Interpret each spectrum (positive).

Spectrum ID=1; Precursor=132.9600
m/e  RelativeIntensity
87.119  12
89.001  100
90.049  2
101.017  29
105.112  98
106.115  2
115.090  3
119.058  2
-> Reads as inorganic or metal-containing ion. This scan alone may not settle the call. tR 10.6 min.

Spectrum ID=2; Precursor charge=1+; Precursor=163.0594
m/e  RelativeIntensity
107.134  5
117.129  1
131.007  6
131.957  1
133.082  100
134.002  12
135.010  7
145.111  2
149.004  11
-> Best ion formula, uncertain: C6H11O5+. This scan alone may not settle the call. Much of the strong signal is not assigned to this ion. tR 10.6 min.

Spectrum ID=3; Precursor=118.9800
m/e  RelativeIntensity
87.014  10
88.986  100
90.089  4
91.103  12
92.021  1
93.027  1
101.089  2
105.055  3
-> Reads as inorganic or metal-containing ion. This scan alone may not settle the call. tR 10.6 min.

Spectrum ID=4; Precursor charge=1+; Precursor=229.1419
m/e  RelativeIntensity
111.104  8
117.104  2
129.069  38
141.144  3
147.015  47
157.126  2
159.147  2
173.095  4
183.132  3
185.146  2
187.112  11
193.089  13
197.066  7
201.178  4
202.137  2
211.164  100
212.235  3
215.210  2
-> Best ion formula, uncertain: C12H21O4+. This scan alone may not settle the call. Much of the strong signal is not assigned to this ion. tR 10.6 min.

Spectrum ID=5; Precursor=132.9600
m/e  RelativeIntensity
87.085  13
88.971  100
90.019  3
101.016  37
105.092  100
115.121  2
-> Reads as inorganic or metal-containing ion. This scan alone may not settle the call. tR 10.6 min.

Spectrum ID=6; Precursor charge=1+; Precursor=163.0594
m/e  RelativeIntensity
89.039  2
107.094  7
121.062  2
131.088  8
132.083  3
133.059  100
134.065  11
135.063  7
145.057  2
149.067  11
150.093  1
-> Best ion formula, uncertain: C6H11O5+. This scan alone may not settle the call. Much of the strong signal is not assigned to this ion. tR 10.6 min.

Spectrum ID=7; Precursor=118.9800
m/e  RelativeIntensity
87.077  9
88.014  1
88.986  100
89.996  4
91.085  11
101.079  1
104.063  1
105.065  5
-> Reads as inorganic or metal-containing ion. This scan alone may not settle the call. tR 10.6 min.

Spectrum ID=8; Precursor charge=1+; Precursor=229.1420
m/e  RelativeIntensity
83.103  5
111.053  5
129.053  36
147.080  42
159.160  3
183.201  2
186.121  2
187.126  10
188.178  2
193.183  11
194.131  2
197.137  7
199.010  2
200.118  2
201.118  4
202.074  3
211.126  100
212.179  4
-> Best ion formula, uncertain: C12H21O4+. This scan alone may not settle the call. Much of the strong signal is not assigned to this ion. tR 10.6 min.

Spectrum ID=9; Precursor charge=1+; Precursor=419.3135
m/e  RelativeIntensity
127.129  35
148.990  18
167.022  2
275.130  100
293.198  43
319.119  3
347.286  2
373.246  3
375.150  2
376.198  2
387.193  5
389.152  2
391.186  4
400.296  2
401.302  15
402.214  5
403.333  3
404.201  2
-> Best ion formula, uncertain: C26H43O4+. This scan alone may not settle the call. Much of the strong signal is not assigned to this ion. tR 10.6 min.

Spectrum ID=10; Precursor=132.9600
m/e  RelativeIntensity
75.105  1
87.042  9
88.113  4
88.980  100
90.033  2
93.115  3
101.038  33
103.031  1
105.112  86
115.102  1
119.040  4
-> Reads as inorganic or metal-containing ion. This scan alone may not settle the call. tR 10.6 min.

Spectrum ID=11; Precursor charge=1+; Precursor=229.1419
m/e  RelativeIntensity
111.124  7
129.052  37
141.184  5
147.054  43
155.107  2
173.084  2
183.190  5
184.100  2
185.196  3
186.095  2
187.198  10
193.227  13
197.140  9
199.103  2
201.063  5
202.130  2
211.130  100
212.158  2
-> Best ion formula, uncertain: C12H21O4+. This scan alone may not settle the call. Much of the strong signal is not assigned to this ion. tR 10.6 min.

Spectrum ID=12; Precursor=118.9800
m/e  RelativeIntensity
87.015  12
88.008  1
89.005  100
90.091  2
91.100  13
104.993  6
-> Reads as inorganic or metal-containing ion. This scan alone may not settle the call. tR 10.6 min.

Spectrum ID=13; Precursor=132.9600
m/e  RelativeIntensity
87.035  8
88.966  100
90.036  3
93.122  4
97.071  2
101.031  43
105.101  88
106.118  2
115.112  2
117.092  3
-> Reads as inorganic or metal-containing ion. This scan alone may not settle the call. tR 10.6 min.

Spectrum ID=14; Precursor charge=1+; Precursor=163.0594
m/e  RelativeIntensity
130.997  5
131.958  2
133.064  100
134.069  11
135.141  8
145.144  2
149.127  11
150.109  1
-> Best ion formula, uncertain: C6H11O5+. This scan alone may not settle the call. Much of the strong signal is not assigned to this ion. tR 10.6 min.

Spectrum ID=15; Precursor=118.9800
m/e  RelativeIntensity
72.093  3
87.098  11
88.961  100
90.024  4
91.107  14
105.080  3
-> Reads as inorganic or metal-containing ion. This scan alone may not settle the call. tR 10.6 min.

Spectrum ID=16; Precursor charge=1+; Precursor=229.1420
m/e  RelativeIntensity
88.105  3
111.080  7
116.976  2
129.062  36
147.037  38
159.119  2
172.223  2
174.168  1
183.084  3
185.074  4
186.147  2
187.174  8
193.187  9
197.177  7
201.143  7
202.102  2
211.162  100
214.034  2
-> Best ion formula, uncertain: C12H21O4+. This scan alone may not settle the call. Much of the strong signal is not assigned to this ion. tR 10.6 min.

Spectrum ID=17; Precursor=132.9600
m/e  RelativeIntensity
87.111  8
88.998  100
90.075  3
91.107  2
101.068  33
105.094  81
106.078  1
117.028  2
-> Reads as inorganic or metal-containing ion. This scan alone may not settle the call. tR 10.6 min.

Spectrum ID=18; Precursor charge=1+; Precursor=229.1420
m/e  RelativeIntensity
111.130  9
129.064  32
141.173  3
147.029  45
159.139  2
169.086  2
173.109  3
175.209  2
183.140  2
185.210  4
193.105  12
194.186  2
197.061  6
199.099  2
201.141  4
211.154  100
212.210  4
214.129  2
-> Best ion formula, uncertain: C12H21O4+. This scan alone may not settle the call. Much of the strong signal is not assigned to this ion. tR 10.6 min.

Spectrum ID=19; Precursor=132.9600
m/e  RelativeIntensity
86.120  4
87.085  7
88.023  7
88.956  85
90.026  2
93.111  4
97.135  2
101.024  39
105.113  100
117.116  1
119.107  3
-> Reads as inorganic or metal-containing ion. This scan alone may not settle the call. tR 10.6 min.

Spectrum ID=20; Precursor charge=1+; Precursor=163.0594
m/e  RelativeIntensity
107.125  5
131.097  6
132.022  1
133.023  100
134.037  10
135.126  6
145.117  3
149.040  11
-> Best ion formula, uncertain: C6H11O5+. This scan alone may not settle the call. Much of the strong signal is not assigned to this ion. tR 10.6 min.

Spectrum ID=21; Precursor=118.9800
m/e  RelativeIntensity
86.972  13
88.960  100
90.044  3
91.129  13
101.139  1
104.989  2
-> Reads as inorganic or metal-containing ion. This scan alone may not settle the call. tR 10.6 min.

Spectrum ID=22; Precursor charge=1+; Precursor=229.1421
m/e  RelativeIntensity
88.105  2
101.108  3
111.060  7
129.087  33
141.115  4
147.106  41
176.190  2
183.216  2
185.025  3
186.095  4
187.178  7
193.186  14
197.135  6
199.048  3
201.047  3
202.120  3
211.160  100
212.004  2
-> Best ion formula, uncertain: C12H21O4+. This scan alone may not settle the call. Much of the strong signal is not assigned to this ion. tR 10.6 min.

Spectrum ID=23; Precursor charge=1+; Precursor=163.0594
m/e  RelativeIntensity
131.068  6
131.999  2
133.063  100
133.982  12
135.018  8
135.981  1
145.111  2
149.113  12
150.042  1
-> Best ion formula, uncertain: C6H11O5+. This scan alone may not settle the call. Much of the strong signal is not assigned to this ion. tR 10.7 min.

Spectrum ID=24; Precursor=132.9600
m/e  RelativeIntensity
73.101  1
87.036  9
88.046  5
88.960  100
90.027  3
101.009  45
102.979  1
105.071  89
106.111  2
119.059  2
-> Reads as inorganic or metal-containing ion. This scan alone may not settle the call. tR 10.7 min.

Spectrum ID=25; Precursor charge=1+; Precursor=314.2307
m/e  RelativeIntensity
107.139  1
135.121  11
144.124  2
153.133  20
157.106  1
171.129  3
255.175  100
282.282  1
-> Best ion formula, uncertain: C17H32NO4+. This scan alone may not settle the call. Much of the strong signal is not assigned to this ion. tR 10.7 min.

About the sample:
Organism or sample type: Homo sapiens
MS platform: LTQ Orbitrap Velos (Thermo Scientific)
Preparation in this study: Plasma extraction, reverse phase LC-MS on LTQ Orbitrap Velos, positive electrospray ionization, two analytical batches with pooled QC injections.
Material: maternal plasma
Project: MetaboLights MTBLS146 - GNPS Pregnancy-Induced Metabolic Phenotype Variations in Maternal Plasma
